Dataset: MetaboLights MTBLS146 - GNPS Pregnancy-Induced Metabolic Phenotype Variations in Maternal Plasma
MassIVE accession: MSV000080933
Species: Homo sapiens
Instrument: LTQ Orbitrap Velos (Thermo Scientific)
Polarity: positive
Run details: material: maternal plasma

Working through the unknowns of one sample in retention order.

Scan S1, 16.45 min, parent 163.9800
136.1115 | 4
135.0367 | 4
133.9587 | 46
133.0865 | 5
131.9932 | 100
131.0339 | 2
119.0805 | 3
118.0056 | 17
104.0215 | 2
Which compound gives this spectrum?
Likely chromium adduct ion: CrC5H6NO2+. A better scan would help confirm this. Confidence 0.69.

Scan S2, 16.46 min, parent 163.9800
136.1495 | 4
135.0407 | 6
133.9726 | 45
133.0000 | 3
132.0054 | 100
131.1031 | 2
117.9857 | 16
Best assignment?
Likely inorganic or metal-containing ion. A better scan would help confirm this. Confidence 0.78.

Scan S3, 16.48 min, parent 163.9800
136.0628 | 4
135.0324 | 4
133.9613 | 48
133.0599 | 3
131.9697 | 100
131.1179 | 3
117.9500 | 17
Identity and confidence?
Likely inorganic or metal-containing ion. A better scan would help confirm this. Confidence 0.78.

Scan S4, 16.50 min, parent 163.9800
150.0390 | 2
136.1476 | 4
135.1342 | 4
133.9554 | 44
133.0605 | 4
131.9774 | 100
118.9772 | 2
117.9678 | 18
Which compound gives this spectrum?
Likely inorganic or metal-containing ion. A better scan would help confirm this. Confidence 0.78.

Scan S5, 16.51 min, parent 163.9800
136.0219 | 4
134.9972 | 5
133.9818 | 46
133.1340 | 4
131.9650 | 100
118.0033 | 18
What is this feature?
Likely inorganic or metal-containing ion. A better scan would help confirm this. Confidence 0.78.

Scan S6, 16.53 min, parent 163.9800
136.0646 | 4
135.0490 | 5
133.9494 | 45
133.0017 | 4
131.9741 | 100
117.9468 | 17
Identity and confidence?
Likely inorganic or metal-containing ion. A better scan would help confirm this. Confidence 0.78.

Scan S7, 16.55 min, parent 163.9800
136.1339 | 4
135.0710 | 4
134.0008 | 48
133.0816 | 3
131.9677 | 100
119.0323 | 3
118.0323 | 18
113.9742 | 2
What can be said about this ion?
Likely inorganic or metal-containing ion. A better scan would help confirm this. Confidence 0.78.

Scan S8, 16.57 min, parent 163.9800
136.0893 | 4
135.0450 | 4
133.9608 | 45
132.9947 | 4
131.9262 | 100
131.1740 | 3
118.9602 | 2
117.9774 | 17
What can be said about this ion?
Likely inorganic or metal-containing ion. A better scan would help confirm this. Confidence 0.78.
